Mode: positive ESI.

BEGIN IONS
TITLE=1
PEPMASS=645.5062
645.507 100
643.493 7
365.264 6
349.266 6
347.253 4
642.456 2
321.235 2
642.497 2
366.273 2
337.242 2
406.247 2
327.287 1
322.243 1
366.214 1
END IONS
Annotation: Tentative composition C40H69O6+. This scan alone may not settle the call. Observed at 12.2 min.

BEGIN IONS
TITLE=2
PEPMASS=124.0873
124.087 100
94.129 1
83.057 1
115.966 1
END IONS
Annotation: Tentative composition C6H10N3+. This scan alone may not settle the call. Observed at 12.3 min.

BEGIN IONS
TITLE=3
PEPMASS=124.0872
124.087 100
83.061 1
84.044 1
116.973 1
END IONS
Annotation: Tentative composition C6H10N3+. Observed at 12.4 min.

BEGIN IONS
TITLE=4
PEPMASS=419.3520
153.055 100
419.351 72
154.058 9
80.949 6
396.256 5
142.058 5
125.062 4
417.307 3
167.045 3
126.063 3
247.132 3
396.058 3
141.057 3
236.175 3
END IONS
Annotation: Tentative composition C27H47O3+. This scan alone may not settle the call. Confidence 0.84. Observed at 12.5 min.
Annotated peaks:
153.055 = C8H9O3+
419.351 = C27H47O3+ (precursor)

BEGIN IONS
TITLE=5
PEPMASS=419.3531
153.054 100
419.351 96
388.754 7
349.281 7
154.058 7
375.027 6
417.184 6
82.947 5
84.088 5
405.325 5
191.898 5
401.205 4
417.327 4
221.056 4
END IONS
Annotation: Tentative composition C27H47O3+. This scan alone may not settle the call. Confidence 0.84. Observed at 12.5 min.
Annotated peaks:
153.054 = C8H9O3+
419.351 = C27H47O3+ (precursor)

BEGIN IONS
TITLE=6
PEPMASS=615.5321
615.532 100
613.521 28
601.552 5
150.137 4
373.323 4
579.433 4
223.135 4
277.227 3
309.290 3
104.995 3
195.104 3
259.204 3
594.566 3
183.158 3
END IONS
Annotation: Tentative composition C40H71O4+. This scan alone may not settle the call. Observed at 12.5 min.

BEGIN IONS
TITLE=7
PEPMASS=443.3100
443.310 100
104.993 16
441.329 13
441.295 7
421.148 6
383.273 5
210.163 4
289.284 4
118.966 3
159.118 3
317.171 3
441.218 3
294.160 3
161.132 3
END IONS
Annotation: Small ions: 161.132 C12H17+. Observed at 12.5 min.

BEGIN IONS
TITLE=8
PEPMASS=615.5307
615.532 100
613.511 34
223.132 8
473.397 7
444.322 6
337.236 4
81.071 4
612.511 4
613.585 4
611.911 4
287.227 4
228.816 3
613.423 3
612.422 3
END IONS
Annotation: Tentative composition C40H71O4+. This scan alone may not settle the call. Observed at 12.5 min.

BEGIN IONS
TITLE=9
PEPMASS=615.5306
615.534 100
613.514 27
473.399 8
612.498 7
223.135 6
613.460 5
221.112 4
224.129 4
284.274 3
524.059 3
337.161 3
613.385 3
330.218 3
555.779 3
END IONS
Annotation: Tentative composition C38H72NaO4+. Observed at 12.6 min.

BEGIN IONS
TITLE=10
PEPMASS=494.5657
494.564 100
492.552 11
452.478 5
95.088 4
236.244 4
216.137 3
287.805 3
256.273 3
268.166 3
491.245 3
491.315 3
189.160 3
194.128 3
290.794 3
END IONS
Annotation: Tentative composition C34H72N+. Observed at 12.6 min.

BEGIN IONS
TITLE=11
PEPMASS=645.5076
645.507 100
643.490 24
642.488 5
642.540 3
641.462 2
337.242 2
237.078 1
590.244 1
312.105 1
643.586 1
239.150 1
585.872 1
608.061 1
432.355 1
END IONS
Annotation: Tentative composition C40H69O6+. Observed at 12.6 min.

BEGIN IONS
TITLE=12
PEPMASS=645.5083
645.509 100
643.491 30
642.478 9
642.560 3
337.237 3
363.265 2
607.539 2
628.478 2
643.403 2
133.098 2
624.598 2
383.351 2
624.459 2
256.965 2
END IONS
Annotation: Tentative composition C40H69O6+. This scan alone may not settle the call. Observed at 12.6 min.

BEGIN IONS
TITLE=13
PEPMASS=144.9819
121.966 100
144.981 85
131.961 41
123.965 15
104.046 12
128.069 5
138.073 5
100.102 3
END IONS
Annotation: Reads as inorganic or metal-containing ion. Confidence 0.80. Observed at 12.7 min.

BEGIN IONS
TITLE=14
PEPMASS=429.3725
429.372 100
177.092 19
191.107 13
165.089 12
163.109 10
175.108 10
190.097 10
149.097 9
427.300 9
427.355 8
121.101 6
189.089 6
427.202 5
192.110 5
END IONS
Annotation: Tentative composition C29H49O2+. Observed at 12.7 min.

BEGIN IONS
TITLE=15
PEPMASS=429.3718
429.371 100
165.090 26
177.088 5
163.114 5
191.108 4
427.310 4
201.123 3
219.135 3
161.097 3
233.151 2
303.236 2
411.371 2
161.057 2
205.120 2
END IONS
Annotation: Composition C29H49O2+; not identified further. Observed at 12.7 min.

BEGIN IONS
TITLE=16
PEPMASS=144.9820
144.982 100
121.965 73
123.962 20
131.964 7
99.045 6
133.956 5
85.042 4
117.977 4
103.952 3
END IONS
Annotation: Reads as inorganic or metal-containing ion. Confidence 0.80. Observed at 12.7 min.

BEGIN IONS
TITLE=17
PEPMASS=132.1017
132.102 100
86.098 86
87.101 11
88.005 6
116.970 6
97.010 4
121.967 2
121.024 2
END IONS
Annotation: Composition C6H14NO2+; not identified further. This scan alone may not settle the call. Observed at 12.7 min.

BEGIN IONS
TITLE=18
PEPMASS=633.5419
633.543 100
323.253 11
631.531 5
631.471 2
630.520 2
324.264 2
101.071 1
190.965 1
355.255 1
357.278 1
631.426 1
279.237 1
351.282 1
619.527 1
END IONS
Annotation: Small ions: 101.071 C4H9N2O+. Observed at 12.7 min.

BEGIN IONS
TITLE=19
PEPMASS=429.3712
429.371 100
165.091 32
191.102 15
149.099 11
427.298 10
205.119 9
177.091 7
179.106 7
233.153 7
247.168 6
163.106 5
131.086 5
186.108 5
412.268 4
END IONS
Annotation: Composition C29H49O2+; not identified further. Observed at 12.7 min.

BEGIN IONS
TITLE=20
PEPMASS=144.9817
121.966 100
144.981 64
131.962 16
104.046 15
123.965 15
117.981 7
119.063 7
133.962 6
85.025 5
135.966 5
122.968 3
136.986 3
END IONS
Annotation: Reads as inorganic or metal-containing ion. Confidence 0.80. Observed at 12.7 min.

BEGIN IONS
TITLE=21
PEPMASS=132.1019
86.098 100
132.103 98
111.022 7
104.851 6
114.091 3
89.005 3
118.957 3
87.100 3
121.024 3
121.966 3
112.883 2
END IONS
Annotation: Composition C6H14NO2+; not identified further. This scan alone may not settle the call. Observed at 12.7 min.

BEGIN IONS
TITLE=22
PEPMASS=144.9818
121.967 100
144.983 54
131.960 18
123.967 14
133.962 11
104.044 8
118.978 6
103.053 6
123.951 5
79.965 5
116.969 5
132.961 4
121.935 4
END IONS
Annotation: Reads as inorganic or metal-containing ion. Confidence 0.80. Observed at 12.8 min.

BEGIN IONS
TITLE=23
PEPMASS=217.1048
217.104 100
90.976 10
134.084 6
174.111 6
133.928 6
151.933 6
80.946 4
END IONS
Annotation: Reads as inorganic or metal-containing ion. This scan alone may not settle the call. Confidence 0.78. Observed at 12.8 min.

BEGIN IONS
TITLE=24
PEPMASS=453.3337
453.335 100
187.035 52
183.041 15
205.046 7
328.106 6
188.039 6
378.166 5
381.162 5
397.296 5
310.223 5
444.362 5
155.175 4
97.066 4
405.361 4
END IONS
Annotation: Tentative composition C30H45O3+. This scan alone may not settle the call. Observed at 12.9 min.

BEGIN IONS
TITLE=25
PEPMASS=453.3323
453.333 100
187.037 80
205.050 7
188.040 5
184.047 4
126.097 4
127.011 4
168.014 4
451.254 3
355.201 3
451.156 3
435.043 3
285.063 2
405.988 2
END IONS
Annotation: Tentative composition C28H46NaO3+. Another ion of the same compound would help confirm this. Confidence 0.79. Observed at 12.9 min.
Annotated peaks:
187.037 = C9H8NaO3+
453.333 = C28H46NaO3+ (precursor)

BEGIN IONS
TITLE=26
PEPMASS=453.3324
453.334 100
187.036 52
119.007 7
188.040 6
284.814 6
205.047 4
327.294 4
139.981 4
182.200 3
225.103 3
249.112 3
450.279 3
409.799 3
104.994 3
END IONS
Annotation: Tentative composition C28H46NaO3+. Another ion of the same compound would help confirm this. Confidence 0.80. Observed at 12.9 min.
Annotated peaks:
104.994 = C4H2NaO2+
187.036 = C9H8NaO3+
453.334 = C28H46NaO3+ (precursor)

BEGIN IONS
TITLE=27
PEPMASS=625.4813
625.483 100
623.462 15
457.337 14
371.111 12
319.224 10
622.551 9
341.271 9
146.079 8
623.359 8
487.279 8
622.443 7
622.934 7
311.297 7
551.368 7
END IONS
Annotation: Tentative composition C38H66NaO5+. Another ion of the same compound would help confirm this. Observed at 12.9 min.

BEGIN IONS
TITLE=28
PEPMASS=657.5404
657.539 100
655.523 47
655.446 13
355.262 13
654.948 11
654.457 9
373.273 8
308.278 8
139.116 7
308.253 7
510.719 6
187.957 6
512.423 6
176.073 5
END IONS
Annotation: Tentative composition C40H74NaO5+. This scan alone may not settle the call. Observed at 13.0 min.

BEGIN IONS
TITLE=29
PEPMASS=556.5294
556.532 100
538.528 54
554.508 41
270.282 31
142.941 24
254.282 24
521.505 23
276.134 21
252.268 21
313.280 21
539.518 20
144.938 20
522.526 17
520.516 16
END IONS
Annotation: Tentative composition C34H70NO4+. Observed at 13.1 min.

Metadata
Organism: Mus musculus
Instrument: maXis
Preparation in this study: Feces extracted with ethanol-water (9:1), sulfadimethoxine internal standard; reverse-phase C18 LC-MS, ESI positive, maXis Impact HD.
Strain: FVB
Treatment: normal chow diet
Extract: ethanol-water (9:1)
Method: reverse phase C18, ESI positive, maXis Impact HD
Time: 2-3 months
Antibiotics: none
Material: feces
Project: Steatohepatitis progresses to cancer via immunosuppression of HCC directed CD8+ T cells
